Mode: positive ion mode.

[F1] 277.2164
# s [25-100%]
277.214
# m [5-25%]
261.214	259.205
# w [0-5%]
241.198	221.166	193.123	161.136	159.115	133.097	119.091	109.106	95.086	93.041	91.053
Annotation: Tentative composition C18H29O2+. RT 5.3 min.

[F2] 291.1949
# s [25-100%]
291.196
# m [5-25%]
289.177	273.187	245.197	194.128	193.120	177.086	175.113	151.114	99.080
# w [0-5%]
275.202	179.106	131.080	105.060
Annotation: Tentative composition C18H27O3+. RT 5.3 min.

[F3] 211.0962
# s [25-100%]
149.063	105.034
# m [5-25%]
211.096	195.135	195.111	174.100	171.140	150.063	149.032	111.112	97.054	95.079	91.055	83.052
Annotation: Composition C11H15O4+; not identified further. This scan alone may not settle the call. Some main peaks are unassigned, so the spectrum may be mixed. RT 5.3 min.

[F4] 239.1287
# s [25-100%]
163.075 [C10H11O2+ (loss of C3H8O2)]
# m [5-25%]
239.131 [C13H19O4+ precursor]	164.122	164.078	157.084	149.129	135.111	121.035	109.094	105.035 [C7H5O+]	97.103 [C7H13+]
# w [0-5%]
207.011	178.991	106.030
Annotation: C13H19O4+; most likely C13H18O4 as [M+H]+. No structure assigned. Likely class: Benzene and substituted derivatives. This scan alone may not settle the call. RT 5.3 min.
Possible structures for C13H18O4 [M+H]+ (probability): 1-(2-hydroxypropoxy)propan-2-yl benzoate, CC(O)COCC(C)OC(=O)c1ccccc1 (17%); 1-(1-hydroxypropan-2-yloxy)propan-2-yl benzoate, CC(CO)OCC(C)OC(=O)c1ccccc1 (8%); 2-(2-hydroxypropoxy)propyl benzoate, CC(O)COC(C)COC(=O)c1ccccc1 (8%); 3-(3-hydroxypropoxy)propyl benzoate, O=C(OCCCOCCCO)c1ccccc1 (5%); 2-(1-hydroxypropan-2-yloxy)propyl benzoate, CC(CO)OC(C)COC(=O)c1ccccc1 (4%); something else (58%)

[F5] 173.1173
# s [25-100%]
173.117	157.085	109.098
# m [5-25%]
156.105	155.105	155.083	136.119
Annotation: Composition C9H17O3+; not identified further. This scan alone may not settle the call. RT 5.3 min.

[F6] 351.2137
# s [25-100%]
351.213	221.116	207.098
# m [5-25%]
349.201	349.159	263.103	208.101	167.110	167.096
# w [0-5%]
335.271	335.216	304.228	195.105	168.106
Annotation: Tentative composition C20H31O5+. This scan alone may not settle the call. RT 5.3 min.

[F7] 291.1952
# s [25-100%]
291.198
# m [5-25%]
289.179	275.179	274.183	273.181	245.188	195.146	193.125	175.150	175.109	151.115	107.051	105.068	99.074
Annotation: Tentative composition C18H27O3+. RT 5.3 min.

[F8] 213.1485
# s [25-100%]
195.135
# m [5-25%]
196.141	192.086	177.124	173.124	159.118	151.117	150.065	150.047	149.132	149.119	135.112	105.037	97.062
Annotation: Composition C12H21O3+; not identified further. RT 5.3 min.

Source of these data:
Organism: Homo sapiens
MS platform: maXis
Sample metadata: material: skin swab; extract: 80% methanol; clinical group: deceased; method: reverse phase C18, positive ESI, maXis II; treatment: decomposition of donor body outdoors
Project: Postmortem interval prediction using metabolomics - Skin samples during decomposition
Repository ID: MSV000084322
